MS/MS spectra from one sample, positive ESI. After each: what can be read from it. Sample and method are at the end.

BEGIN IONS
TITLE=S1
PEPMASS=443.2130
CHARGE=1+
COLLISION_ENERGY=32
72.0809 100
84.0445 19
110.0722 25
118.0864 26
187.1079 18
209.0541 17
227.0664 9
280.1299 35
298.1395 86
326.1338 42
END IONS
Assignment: C19H31N4O8+; most likely C19H30N4O8 as [M+H]+. No structure assigned. Estimated probability 0.88. Elutes at 6.6 min.
Candidates for C19H30N4O8 [M+H]+, with the chance of each: CC(C)C(NC(=O)C(NC(=O)C(CC(=O)O)NC(=O)C1CCC(=O)N1)C(C)C)C(=O)O (in silico), p=0.12; other, p=0.88
Fragment ions: 326.1338 = C14H20N3O6+; 298.1395 = C13H20N3O5+; 280.1299 = C13H18N3O4+; 227.0664 = C9H11N2O5+; 187.1079 = C8H15N2O3+; 118.0864 = C5H12NO2+; 110.0722 = C5H8N3+; 84.0445 = C4H6NO+; 72.0809 = C4H10N+

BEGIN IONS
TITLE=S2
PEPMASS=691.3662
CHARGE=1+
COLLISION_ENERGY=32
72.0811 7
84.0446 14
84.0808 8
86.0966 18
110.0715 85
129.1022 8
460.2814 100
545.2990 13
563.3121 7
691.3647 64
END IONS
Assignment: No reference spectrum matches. Formula: undetermined. Low-mass fragments fit 129.1022 C6H13N2O+, 110.0715 C5H8N3+, 86.0966 C5H12N+, 84.0808 C5H10N+, 84.0446 C4H6NO+, 72.0811 C4H10N+. Possible markers: 110.0715 (histidine immonium), 86.0966 (leucine or isoleucine immonium). Elutes at 6.7 min.

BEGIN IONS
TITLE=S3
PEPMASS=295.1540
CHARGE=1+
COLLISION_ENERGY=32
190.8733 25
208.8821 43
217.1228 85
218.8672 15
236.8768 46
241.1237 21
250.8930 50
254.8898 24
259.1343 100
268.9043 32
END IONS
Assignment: C16H23O5+; most likely C16H22O5 as [M+H]+. No structure assigned. Elutes at 6.8 min.

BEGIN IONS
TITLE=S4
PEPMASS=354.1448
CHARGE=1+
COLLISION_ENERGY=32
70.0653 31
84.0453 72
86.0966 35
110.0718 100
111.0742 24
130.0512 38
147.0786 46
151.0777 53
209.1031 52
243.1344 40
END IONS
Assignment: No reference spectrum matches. Formula: undetermined. Low-mass fragments fit 86.0966 C5H12N+, 70.0653 C4H8N+. Possible markers: 86.0966 (leucine or isoleucine immonium), 70.0653 (proline immonium). Elutes at 6.6 min.

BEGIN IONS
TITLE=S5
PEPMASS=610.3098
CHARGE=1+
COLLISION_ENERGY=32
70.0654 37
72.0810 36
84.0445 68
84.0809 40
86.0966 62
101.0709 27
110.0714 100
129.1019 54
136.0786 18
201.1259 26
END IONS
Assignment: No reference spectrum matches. Formula: undetermined. Low-mass fragments fit 110.0714 C5H8N3+, 101.0709 C4H9N2O+, 86.0966 C5H12N+, 84.0809 C5H10N+, 84.0445 C4H6NO+, 72.0810 C4H10N+, 70.0654 C4H8N+. Possible markers: 110.0714 (histidine immonium), 86.0966 (leucine or isoleucine immonium), 84.0809 (lysine or pipecolate immonium). The spectrum may be mixed. Elutes at 6.6 min.

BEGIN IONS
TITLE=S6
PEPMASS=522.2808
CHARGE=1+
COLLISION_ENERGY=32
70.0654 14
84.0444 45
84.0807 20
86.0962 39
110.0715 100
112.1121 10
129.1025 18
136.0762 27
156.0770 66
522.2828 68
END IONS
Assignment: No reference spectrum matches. Ranked ion formulas (unconfirmed): C26H40N3O8+ (90% of fragment height). The first would be C26H39N3O8 as [M+H]+. If C26H40N3O8+: fragments: 156.0770 C6H10N3O2+, 136.0762 C8H10NO+, 129.1025 C6H13N2O+, 112.1121 C7H14N+, 110.0715 C5H8N3+, 86.0962 C5H12N+, 84.0807 C5H10N+, 84.0444 C4H6NO+, 70.0654 C4H8N+. Elutes at 6.8 min.

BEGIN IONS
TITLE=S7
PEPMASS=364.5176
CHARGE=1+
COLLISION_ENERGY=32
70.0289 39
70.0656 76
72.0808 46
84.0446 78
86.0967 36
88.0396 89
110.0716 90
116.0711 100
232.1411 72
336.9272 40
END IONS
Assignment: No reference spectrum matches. Formula: undetermined. Low-mass fragments fit 116.0711 C5H10NO2+, 110.0716 C5H8N3+, 88.0396 C3H6NO2+, 86.0967 C5H12N+, 84.0446 C4H6NO+, 72.0808 C4H10N+, 70.0656 C4H8N+, 70.0289 C3H4NO+. Possible markers: 110.0716 (histidine immonium), 86.0967 (leucine or isoleucine immonium), 84.0446 (glutamate or glutamine fragment). Elutes at 6.5 min.

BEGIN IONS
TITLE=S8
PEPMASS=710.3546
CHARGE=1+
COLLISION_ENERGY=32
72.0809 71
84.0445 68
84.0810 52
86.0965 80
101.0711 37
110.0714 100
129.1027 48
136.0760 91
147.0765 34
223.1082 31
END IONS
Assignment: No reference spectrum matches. Ranked ion formulas (unconfirmed): C40H48N5O7+ (100% of fragment height). Low-mass fragments fit 147.0765 C5H11N2O3+, 136.0760 C8H10NO+, 129.1027 C6H13N2O+, 110.0714 C5H8N3+, 101.0711 C4H9N2O+, 86.0965 C5H12N+, 84.0810 C5H10N+, 84.0445 C4H6NO+, 72.0809 C4H10N+. Possible markers: 136.0760 (tyrosine immonium), 110.0714 (histidine immonium), 86.0965 (leucine or isoleucine immonium). The spectrum may be mixed. Elutes at 6.9 min.

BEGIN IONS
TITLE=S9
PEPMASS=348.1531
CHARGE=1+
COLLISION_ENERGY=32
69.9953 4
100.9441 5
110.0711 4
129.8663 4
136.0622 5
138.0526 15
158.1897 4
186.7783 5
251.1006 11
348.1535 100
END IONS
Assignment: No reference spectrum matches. Formula: undetermined. Low-mass fragments fit 136.0622 C5H6N5+, 110.0711 C5H8N3+. Possible markers: 136.0622 (protonated adenine), 110.0711 (histidine immonium). Elutes at 6.6 min.

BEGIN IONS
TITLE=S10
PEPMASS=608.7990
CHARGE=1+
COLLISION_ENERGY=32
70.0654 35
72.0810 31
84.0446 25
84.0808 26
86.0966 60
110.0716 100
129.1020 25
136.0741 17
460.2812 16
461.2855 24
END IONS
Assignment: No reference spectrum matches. Formula: undetermined. Low-mass fragments fit 129.1020 C6H13N2O+, 110.0716 C5H8N3+, 86.0966 C5H12N+, 84.0808 C5H10N+, 84.0446 C4H6NO+, 72.0810 C4H10N+, 70.0654 C4H8N+. Possible markers: 110.0716 (histidine immonium), 86.0966 (leucine or isoleucine immonium), 84.0808 (lysine or pipecolate immonium). The spectrum may be mixed. Elutes at 6.7 min.

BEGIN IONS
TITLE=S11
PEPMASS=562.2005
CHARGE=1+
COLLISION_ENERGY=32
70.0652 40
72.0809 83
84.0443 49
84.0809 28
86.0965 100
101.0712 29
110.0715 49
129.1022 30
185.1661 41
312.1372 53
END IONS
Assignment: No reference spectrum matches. Ranked ion formulas (unconfirmed): C28H26F2N7O4+ (94% of fragment height); C25H27F3N7O5+ (94% of fragment height); C31H25FN7O3+ (94% of fragment height). Low-mass fragments fit 129.1022 C6H13N2O+, 110.0715 C5H8N3+, 101.0712 C4H9N2O+, 86.0965 C5H12N+, 84.0809 C5H10N+, 84.0443 C4H6NO+, 72.0809 C4H10N+, 70.0652 C4H8N+. Possible markers: 110.0715 (histidine immonium), 86.0965 (leucine or isoleucine immonium), 84.0809 (lysine or pipecolate immonium). The spectrum may be mixed. Elutes at 6.7 min.

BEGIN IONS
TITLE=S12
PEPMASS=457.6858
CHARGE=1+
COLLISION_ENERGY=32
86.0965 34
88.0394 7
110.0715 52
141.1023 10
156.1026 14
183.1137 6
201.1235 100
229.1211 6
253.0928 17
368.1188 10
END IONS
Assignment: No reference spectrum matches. Formula: undetermined. Low-mass fragments fit 156.1026 C8H14NO2+, 141.1023 C7H13N2O+, 110.0715 C5H8N3+, 88.0394 C3H6NO2+, 86.0965 C5H12N+. Possible markers: 110.0715 (histidine immonium), 86.0965 (leucine or isoleucine immonium). The spectrum may be mixed. Elutes at 7.0 min.

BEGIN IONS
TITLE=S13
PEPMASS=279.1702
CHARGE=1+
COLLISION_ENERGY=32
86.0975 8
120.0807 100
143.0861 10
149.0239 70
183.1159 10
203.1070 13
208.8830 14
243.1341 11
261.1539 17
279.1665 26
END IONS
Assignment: Tentatively H-Phe-Leu-OH, CC(C)CC(NC(=O)C(N)Cc1ccccc1)C(=O)O or a related isomer (C15H22N2O3, [M+H]+). Likely class: Carboxylic acids and derivatives. Estimated probability 0.51. The spectrum may be mixed. Elutes at 6.6 min.
Fragment ions: 203.1070 = C13H15O2+ (loss of C2H8N2O); 149.0239 = C8H5O3+; 143.0861 = C11H11+; 120.0807 = C8H10N+

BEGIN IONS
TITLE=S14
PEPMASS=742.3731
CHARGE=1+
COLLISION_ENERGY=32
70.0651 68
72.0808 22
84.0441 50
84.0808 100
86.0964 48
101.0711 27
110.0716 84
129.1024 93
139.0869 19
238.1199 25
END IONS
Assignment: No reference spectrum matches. Ranked ion formulas (unconfirmed): C40H49FN7O6+ (100% of fragment height). The first would be C40H48FN7O6 as [M+H]+. If C40H49FN7O6+: peaks explained: 238.1199 C8H17FN3O4+, 129.1024 C6H13N2O+, 101.0711 C4H9N2O+, 86.0964 C5H12N+, 84.0808 C5H10N+, 84.0441 C4H6NO+, 72.0808 C4H10N+, 70.0651 C4H8N+. The spectrum may be mixed. Elutes at 6.6 min.

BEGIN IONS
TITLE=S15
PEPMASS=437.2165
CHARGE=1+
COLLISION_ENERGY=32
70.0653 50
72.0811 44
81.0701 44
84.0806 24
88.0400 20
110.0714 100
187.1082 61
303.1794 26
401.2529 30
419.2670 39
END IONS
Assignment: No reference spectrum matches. Formula: undetermined. Low-mass fragments fit 110.0714 C5H8N3+, 88.0400 C3H6NO2+, 84.0806 C5H10N+, 81.0701 C6H9+, 72.0811 C4H10N+, 70.0653 C4H8N+. Possible markers: 110.0714 (histidine immonium), 84.0806 (lysine or pipecolate immonium), 70.0653 (proline immonium). The spectrum may be mixed. Elutes at 6.9 min.

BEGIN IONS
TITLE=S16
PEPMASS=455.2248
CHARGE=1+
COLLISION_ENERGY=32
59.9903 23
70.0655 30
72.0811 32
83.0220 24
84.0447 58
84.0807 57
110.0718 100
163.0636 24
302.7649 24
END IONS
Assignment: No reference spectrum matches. Formula: undetermined. Low-mass fragments fit 84.0807 C5H10N+, 84.0447 C4H6NO+, 72.0811 C4H10N+, 70.0655 C4H8N+. Possible markers: 84.0807 (lysine or pipecolate immonium), 84.0447 (glutamate or glutamine fragment), 70.0655 (proline immonium). Elutes at 6.9 min.

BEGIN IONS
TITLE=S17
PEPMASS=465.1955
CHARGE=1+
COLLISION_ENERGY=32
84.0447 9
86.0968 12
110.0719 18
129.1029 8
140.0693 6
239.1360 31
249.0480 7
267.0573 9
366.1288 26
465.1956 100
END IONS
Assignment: C19H30N4NaO8+; most likely C19H30N4O8 as [M+Na]+. No structure assigned. Another ion of the same compound would help confirm this. Estimated probability 0.85. The spectrum may be mixed. Elutes at 6.6 min.
Fragment ions: 465.1956 = C19H30N4NaO8+ (precursor); 267.0573 = C6H11N4O8+; 249.0480 = C9H10N2NaO5+; 129.1029 = C6H13N2O+; 110.0719 = C5H8N3+; 86.0968 = C5H12N+; 84.0447 = C4H6NO+

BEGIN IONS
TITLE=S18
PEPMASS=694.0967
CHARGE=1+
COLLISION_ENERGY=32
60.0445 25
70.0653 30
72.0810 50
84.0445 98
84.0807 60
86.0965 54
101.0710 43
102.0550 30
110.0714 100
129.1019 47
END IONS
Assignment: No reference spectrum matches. Formula: undetermined. Low-mass fragments fit 110.0714 C5H8N3+, 102.0550 C4H8NO2+, 101.0710 C4H9N2O+, 86.0965 C5H12N+, 84.0807 C5H10N+, 84.0445 C4H6NO+, 72.0810 C4H10N+, 70.0653 C4H8N+, 60.0445 C2H6NO+. Possible markers: 110.0714 (histidine immonium), 86.0965 (leucine or isoleucine immonium), 84.0807 (lysine or pipecolate immonium). The spectrum may be mixed. Elutes at 7.0 min.

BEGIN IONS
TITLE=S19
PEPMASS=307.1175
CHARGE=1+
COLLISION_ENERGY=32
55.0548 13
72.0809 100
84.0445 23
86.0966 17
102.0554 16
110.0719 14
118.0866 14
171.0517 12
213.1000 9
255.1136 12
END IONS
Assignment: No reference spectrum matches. Formula: undetermined. Low-mass fragments fit 118.0866 C5H12NO2+, 102.0554 C4H8NO2+, 86.0966 C5H12N+, 84.0445 C4H6NO+, 72.0809 C4H10N+, 55.0548 C4H7+. Possible markers: 86.0966 (leucine or isoleucine immonium), 84.0445 (glutamate or glutamine fragment). Elutes at 7.0 min.

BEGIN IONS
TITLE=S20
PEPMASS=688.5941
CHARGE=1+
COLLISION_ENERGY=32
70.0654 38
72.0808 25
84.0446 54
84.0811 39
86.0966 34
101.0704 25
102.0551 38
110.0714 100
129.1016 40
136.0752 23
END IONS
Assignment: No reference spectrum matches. Formula: undetermined. Low-mass fragments fit 110.0714 C5H8N3+, 102.0551 C4H8NO2+, 86.0966 C5H12N+, 84.0811 C5H10N+, 84.0446 C4H6NO+, 72.0808 C4H10N+, 70.0654 C4H8N+. Possible markers: 110.0714 (histidine immonium), 86.0966 (leucine or isoleucine immonium), 84.0811 (lysine or pipecolate immonium). The spectrum may be mixed. Elutes at 6.6 min.

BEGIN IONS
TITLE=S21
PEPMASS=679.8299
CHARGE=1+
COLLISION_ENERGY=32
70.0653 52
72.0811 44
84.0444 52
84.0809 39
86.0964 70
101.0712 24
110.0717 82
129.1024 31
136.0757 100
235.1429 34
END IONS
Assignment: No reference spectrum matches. Formula: undetermined. Low-mass fragments fit 136.0757 C8H10NO+, 129.1024 C6H13N2O+, 110.0717 C5H8N3+, 101.0712 C4H9N2O+, 86.0964 C5H12N+, 84.0809 C5H10N+, 84.0444 C4H6NO+, 72.0811 C4H10N+, 70.0653 C4H8N+. Possible markers: 136.0757 (tyrosine immonium), 110.0717 (histidine immonium), 86.0964 (leucine or isoleucine immonium). The spectrum may be mixed. Elutes at 6.6 min.

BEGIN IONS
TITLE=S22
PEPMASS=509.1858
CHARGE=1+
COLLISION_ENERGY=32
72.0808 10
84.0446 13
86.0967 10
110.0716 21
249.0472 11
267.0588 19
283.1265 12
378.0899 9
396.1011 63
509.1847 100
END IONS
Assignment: C20H30N4NaO10+; most likely C20H30N4O10 as [M+Na]+. No structure assigned. Another ion of the same compound would help confirm this. Estimated probability 0.71. Elutes at 6.7 min.
Fragment ions: 509.1847 = C20H30N4NaO10+ (precursor); 396.1011 = C14H19N3NaO9+; 378.0899 = C14H17N3NaO8+; 283.1265 = C11H20N2NaO5+; 267.0588 = C9H12N2NaO6+; 249.0472 = C6H9N4O7+; 110.0716 = C5H8N3+; 86.0967 = C5H12N+; 84.0446 = C4H6NO+; 72.0808 = C4H10N+

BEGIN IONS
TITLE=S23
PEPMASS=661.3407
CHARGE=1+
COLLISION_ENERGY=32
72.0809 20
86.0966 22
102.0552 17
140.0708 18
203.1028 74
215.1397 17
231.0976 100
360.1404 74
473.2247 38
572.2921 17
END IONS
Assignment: Tentatively CCC(C)C(NC(=O)C(CCC(=O)O)NC(=O)C(CCC(=O)O)NC(=O)C(NC(=O)C(N)C(C)C)C(C)O)C(=O)NC(C)C(=O)O or a related isomer (C28H48N6O12, [M+H]+). Likely class: Carboxylic acids and derivatives. Estimated probability 0.51. The spectrum may be mixed. Elutes at 6.7 min.
Candidates for C28H48N6O12 [M+H]+, with the chance of each: CC(C)CC(NC(=O)C(CCC(=O)O)NC(=O)C(CCC(=O)O)NC(=O)C(N)C(C)O)C(=O)NC(C(=O)NC(C)C(=O)O)C(C)C (in silico), p=0.04; CCC(C)C(NC(=O)C(CCC(=O)O)NC(=O)C(CCC(=O)O)NC(=O)C(NC(=O)C(N)C(C)C)C(C)O)C(=O)NC(C)C(=O)O, p=0.04; CCC(C)C(NC(=O)C(CCC(=O)O)NC(=O)C(CCC(=O)O)NC(=O)C(N)C(C)O)C(=O)NC(C(=O)NC(C)C(=O)O)C(C)C (in silico), p=0.03; other, p=0.89
Fragment ions: 572.2921 = C25H42N5O10+ (loss of C3H7NO2); 473.2247 = C20H33N4O9+; 360.1404 = C14H22N3O8+; 231.0976 = C9H15N2O5+; 215.1397 = C10H19N2O3+; 203.1028 = C8H15N2O4+; 140.0708 = C7H10NO2+; 102.0552 = C4H8NO2+; 86.0966 = C5H12N+; 72.0809 = C4H10N+

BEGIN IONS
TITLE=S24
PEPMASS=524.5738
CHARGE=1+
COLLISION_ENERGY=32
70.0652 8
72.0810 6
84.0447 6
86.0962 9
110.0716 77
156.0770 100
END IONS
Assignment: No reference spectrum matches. Formula: undetermined. Low-mass fragments fit 156.0770 C6H10N3O2+, 110.0716 C5H8N3+, 86.0962 C5H12N+, 84.0447 C4H6NO+, 72.0810 C4H10N+, 70.0652 C4H8N+. Possible markers: 110.0716 (histidine immonium). The spectrum may be mixed. Elutes at 7.0 min.

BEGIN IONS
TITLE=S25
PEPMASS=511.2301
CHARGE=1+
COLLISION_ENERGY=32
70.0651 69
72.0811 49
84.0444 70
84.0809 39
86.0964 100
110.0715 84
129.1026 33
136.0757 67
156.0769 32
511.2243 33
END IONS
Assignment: Best ion formula, uncertain: C25H31N6O6+. Estimated probability 0.63. Elutes at 6.8 min.
Fragment ions: 511.2243 = C25H31N6O6+ (precursor); 156.0769 = C6H10N3O2+; 136.0757 = C8H10NO+; 129.1026 = C6H13N2O+; 110.0715 = C5H8N3+; 86.0964 = C5H12N+; 84.0809 = C5H10N+; 84.0444 = C4H6NO+; 72.0811 = C4H10N+; 70.0651 = C4H8N+

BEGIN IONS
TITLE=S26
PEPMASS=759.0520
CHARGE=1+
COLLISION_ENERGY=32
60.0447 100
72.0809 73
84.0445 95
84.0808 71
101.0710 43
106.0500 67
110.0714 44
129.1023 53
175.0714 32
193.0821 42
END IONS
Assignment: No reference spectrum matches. Formula: undetermined. Low-mass fragments fit 129.1023 C6H13N2O+, 110.0714 C5H8N3+, 106.0500 C3H8NO3+, 101.0710 C4H9N2O+, 84.0808 C5H10N+, 84.0445 C4H6NO+, 72.0809 C4H10N+, 60.0447 C2H6NO+. Possible markers: 110.0714 (histidine immonium), 84.0808 (lysine or pipecolate immonium), 84.0445 (glutamate or glutamine fragment). The spectrum may be mixed. Elutes at 6.9 min.

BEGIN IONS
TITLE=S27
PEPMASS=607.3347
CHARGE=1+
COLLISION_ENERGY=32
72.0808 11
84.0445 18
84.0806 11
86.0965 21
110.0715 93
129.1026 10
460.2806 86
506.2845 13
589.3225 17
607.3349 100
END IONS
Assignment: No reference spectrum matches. Ranked ion formulas (unconfirmed): C30H47N4O9+ (88% of fragment height). Low-mass fragments fit 129.1026 C6H13N2O+, 110.0715 C5H8N3+, 86.0965 C5H12N+, 84.0806 C5H10N+, 84.0445 C4H6NO+, 72.0808 C4H10N+. Possible markers: 110.0715 (histidine immonium), 86.0965 (leucine or isoleucine immonium), 84.0445 (glutamate or glutamine fragment). Elutes at 6.7 min.

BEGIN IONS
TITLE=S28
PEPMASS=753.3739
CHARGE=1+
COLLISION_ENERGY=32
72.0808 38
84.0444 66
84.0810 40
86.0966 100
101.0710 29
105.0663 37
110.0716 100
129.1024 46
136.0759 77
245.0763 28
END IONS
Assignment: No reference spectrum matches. Formula: undetermined. Low-mass fragments fit 136.0759 C8H10NO+, 129.1024 C6H13N2O+, 110.0716 C5H8N3+, 105.0663 C3H9N2O2+, 101.0710 C4H9N2O+, 86.0966 C5H12N+, 84.0810 C5H10N+, 84.0444 C4H6NO+, 72.0808 C4H10N+. Possible markers: 136.0759 (tyrosine immonium), 110.0716 (histidine immonium), 86.0966 (leucine or isoleucine immonium). Elutes at 6.7 min.

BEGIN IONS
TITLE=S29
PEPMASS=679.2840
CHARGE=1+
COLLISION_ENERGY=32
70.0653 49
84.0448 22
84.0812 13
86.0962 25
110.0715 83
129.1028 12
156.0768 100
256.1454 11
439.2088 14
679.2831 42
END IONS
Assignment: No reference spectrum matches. Formula: undetermined. Low-mass fragments fit 156.0768 C6H10N3O2+, 129.1028 C6H13N2O+, 110.0715 C5H8N3+, 86.0962 C5H12N+, 84.0812 C5H10N+, 84.0448 C4H6NO+, 70.0653 C4H8N+. Possible markers: 110.0715 (histidine immonium), 86.0962 (leucine or isoleucine immonium), 84.0448 (glutamate or glutamine fragment). Elutes at 6.6 min.

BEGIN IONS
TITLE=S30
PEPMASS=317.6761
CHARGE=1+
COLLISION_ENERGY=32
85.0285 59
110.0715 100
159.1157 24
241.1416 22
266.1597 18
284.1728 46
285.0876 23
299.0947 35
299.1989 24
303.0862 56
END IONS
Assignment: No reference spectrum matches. Formula: undetermined. Low-mass fragments fit 110.0715 C5H8N3+, 85.0285 C4H5O2+. Possible markers: 110.0715 (histidine immonium). The spectrum may be mixed. Elutes at 6.6 min.

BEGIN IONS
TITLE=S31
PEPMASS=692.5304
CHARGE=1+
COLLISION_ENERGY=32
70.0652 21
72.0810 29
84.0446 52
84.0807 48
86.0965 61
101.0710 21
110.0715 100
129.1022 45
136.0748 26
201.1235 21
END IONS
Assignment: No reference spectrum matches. Formula: undetermined. Low-mass fragments fit 129.1022 C6H13N2O+, 110.0715 C5H8N3+, 101.0710 C4H9N2O+, 86.0965 C5H12N+, 84.0807 C5H10N+, 84.0446 C4H6NO+, 72.0810 C4H10N+, 70.0652 C4H8N+. Possible markers: 110.0715 (histidine immonium), 86.0965 (leucine or isoleucine immonium), 84.0807 (lysine or pipecolate immonium). The spectrum may be mixed. Elutes at 6.7 min.

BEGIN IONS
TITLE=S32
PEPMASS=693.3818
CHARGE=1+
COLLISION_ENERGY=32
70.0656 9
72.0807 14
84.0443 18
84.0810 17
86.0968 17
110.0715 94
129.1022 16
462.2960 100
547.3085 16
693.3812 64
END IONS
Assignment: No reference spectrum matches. Formula: undetermined. Low-mass fragments fit 129.1022 C6H13N2O+, 110.0715 C5H8N3+, 86.0968 C5H12N+, 84.0810 C5H10N+, 84.0443 C4H6NO+, 72.0807 C4H10N+, 70.0656 C4H8N+. Possible markers: 110.0715 (histidine immonium), 86.0968 (leucine or isoleucine immonium), 84.0810 (lysine or pipecolate immonium). The spectrum may be mixed. Elutes at 6.9 min.

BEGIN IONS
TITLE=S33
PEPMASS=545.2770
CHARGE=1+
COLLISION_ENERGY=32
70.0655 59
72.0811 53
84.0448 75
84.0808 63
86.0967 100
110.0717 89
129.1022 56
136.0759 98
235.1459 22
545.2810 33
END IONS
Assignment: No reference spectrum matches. Formula: undetermined. Low-mass fragments fit 136.0759 C8H10NO+, 129.1022 C6H13N2O+, 110.0717 C5H8N3+, 86.0967 C5H12N+, 84.0808 C5H10N+, 84.0448 C4H6NO+, 72.0811 C4H10N+, 70.0655 C4H8N+. Possible markers: 136.0759 (tyrosine immonium), 110.0717 (histidine immonium), 86.0967 (leucine or isoleucine immonium). Elutes at 6.7 min.

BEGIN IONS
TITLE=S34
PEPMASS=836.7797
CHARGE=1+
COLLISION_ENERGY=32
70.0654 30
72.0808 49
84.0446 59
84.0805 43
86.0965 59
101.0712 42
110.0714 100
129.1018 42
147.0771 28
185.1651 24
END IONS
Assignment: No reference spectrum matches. Formula: undetermined. Low-mass fragments fit 147.0771 C5H11N2O3+, 110.0714 C5H8N3+, 101.0712 C4H9N2O+, 86.0965 C5H12N+, 84.0805 C5H10N+, 84.0446 C4H6NO+, 72.0808 C4H10N+, 70.0654 C4H8N+. Possible markers: 110.0714 (histidine immonium), 86.0965 (leucine or isoleucine immonium), 84.0805 (lysine or pipecolate immonium). The spectrum may be mixed. Elutes at 7.0 min.

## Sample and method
Sample origin: Homo sapiens
Instrument: Thermo Q Exactive HF-X Orbitrap
Study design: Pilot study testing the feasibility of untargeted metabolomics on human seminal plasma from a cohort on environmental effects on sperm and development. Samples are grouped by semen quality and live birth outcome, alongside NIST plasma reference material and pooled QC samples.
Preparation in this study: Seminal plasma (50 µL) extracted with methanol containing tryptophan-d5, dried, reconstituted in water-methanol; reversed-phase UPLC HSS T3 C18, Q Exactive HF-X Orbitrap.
Sample: material: seminal plasma; clinical group: normal semen quality; birth outcome: Live birth; chromatography: Reversed phase; Acquity UPLC HSS T3 C18 (100 x 2.1mm, 1.8um)
Data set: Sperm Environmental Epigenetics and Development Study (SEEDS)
